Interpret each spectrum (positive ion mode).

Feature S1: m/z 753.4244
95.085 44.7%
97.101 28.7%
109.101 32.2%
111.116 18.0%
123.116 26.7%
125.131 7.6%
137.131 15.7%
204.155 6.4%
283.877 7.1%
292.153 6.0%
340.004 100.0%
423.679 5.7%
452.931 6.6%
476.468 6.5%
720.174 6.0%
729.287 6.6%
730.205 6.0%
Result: By mass alone: 123.116 C9H15+, 111.116 C8H15+, 109.101 C8H13+, 97.101 C7H13+, 95.085 C7H11+. tR 3956 s.

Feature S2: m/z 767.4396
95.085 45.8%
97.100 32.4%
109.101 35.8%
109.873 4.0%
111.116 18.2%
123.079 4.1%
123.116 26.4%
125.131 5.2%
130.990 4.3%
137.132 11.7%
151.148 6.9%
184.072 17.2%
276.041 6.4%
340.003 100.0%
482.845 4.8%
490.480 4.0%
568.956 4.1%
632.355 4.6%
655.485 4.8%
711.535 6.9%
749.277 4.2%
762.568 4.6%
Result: By mass alone: 151.148 C11H19+, 137.132 C10H17+, 125.131 C9H17+, 123.116 C9H15+, 111.116 C8H15+, 109.101 C8H13+, 97.100 C7H13+, 95.085 C7H11+. tR 3957 s.

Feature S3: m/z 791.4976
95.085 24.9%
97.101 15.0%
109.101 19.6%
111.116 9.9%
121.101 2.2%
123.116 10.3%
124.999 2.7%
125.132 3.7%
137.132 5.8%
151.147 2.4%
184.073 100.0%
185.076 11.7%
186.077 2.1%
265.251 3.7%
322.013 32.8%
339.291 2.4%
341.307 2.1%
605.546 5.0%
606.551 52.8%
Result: By mass alone: 137.132 C10H17+, 123.116 C9H15+, 111.116 C8H15+, 109.101 C8H13+, 97.101 C7H13+, 95.085 C7H11+. tR 3958 s.

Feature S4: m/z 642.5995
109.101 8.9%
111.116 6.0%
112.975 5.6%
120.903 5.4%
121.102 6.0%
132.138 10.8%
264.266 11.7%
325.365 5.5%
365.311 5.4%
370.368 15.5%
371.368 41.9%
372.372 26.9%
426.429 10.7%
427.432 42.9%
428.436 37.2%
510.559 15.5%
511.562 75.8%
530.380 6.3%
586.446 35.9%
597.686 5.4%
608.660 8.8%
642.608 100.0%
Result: By mass alone: 132.138 C7H18NO+, 111.116 C8H15+, 109.101 C8H13+. tR 3963 s.

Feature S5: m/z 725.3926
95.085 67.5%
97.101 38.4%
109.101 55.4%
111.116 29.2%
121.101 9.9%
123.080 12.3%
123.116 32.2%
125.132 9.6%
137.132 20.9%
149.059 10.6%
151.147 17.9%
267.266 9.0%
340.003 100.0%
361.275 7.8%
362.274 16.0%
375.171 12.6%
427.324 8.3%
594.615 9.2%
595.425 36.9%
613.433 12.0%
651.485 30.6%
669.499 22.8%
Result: By mass alone: 151.147 C11H19+, 137.132 C10H17+, 125.132 C9H17+, 123.116 C9H15+, 123.080 C8H11O+, 121.101 C9H13+, 111.116 C8H15+, 109.101 C8H13+, 97.101 C7H13+, 95.085 C7H11+. tR 3971 s.

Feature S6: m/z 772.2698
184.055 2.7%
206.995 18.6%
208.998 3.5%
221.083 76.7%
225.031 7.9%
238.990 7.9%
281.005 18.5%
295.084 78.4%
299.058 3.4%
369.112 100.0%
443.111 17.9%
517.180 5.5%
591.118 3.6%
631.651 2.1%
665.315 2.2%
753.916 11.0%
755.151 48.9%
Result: Likely siloxane background ion. This scan alone may not settle the call. tR 3974 s.

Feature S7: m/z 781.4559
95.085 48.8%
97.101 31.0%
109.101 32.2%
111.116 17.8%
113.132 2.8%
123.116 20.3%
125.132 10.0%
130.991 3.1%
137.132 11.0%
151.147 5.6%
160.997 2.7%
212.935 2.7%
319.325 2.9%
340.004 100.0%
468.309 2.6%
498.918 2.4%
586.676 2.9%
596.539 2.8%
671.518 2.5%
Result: By mass alone: 151.147 C11H19+, 137.132 C10H17+, 125.132 C9H17+, 123.116 C9H15+, 111.116 C8H15+, 109.101 C8H13+, 97.101 C7H13+, 95.085 C7H11+. tR 4001 s.

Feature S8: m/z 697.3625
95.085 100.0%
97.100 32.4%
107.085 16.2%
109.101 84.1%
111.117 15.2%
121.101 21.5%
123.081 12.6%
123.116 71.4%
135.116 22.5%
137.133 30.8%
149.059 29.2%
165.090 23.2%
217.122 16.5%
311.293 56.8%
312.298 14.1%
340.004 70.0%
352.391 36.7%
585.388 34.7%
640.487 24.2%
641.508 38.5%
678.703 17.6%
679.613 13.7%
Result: By mass alone: 135.116 C10H15+, 123.116 C9H15+, 123.081 C8H11O+, 121.101 C9H13+, 111.117 C8H15+, 109.101 C8H13+, 107.085 C8H11+, 97.100 C7H13+, 95.085 C7H11+. tR 4004 s.

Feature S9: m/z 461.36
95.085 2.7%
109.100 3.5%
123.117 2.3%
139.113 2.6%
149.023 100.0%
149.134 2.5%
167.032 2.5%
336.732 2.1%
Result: No annotation. tR 4005 s.

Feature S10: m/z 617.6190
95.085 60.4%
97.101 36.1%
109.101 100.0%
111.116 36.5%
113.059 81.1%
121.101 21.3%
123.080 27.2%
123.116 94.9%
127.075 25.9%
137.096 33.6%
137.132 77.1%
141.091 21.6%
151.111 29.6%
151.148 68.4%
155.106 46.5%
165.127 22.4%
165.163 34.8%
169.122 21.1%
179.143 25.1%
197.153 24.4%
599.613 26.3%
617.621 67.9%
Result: By mass alone: 169.122 C10H17O2+, 165.163 C12H21+, 165.127 C11H17O+, 155.106 C9H15O2+, 151.148 C11H19+, 151.111 C10H15O+, 141.091 C8H13O2+, 137.132 C10H17+, 137.096 C9H13O+, 127.075 C7H11O2+, 123.116 C9H15+, 123.080 C8H11O+, 121.101 C9H13+, 113.059 C6H9O2+, 111.116 C8H15+, 109.101 C8H13+, 97.101 C7H13+, 95.085 C7H11+. tR 4029 s.

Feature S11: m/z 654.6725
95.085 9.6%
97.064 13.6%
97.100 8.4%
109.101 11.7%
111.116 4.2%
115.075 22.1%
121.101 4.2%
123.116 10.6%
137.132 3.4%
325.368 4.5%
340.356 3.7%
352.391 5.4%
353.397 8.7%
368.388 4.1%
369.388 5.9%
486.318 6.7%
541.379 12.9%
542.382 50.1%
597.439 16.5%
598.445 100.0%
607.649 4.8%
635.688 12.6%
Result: By mass alone: 123.116 C9H15+, 109.101 C8H13+, 97.100 C7H13+, 95.085 C7H11+. tR 4041 s.

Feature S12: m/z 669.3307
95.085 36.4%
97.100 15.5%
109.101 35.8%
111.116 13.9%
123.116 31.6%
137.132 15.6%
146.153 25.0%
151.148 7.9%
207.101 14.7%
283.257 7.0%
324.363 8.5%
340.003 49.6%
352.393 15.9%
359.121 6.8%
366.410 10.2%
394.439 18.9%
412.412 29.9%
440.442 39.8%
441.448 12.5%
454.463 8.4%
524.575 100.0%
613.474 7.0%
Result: By mass alone: 151.148 C11H19+, 146.153 C8H20NO+, 137.132 C10H17+, 123.116 C9H15+, 111.116 C8H15+, 109.101 C8H13+, 97.100 C7H13+, 95.085 C7H11+. tR 4042 s.

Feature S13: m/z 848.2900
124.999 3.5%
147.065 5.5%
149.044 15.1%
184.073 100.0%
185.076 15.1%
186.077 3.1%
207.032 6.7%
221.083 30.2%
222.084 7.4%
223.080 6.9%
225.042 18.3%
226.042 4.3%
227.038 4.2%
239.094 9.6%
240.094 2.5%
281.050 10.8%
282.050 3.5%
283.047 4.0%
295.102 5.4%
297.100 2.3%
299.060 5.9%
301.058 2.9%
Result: Likely siloxane background ion. tR 4044 s.

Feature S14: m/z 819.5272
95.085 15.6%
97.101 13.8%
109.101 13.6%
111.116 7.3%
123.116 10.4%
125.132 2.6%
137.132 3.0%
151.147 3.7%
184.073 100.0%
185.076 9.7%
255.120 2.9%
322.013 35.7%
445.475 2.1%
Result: By mass alone: 123.116 C9H15+, 111.116 C8H15+, 109.101 C8H13+, 97.101 C7H13+, 95.085 C7H11+. tR 4055 s.

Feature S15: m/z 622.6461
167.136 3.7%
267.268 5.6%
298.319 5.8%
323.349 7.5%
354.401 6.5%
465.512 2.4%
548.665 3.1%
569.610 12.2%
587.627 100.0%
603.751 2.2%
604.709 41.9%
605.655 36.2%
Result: Likely inorganic or metal-containing ion. tR 4056 s.

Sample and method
Sample origin: Homo sapiens
Mass spectrometer: LTQ Orbitrap Velos
This injection: method: lipidomics, positive mode, HSS T3 column, LTQ Orbitrap Velos; material: primary human microvascular endothelial cells; extract: MPLEx chloroform phase (lipids); time: 0 h; treatment: icMERS-CoV infection
Title: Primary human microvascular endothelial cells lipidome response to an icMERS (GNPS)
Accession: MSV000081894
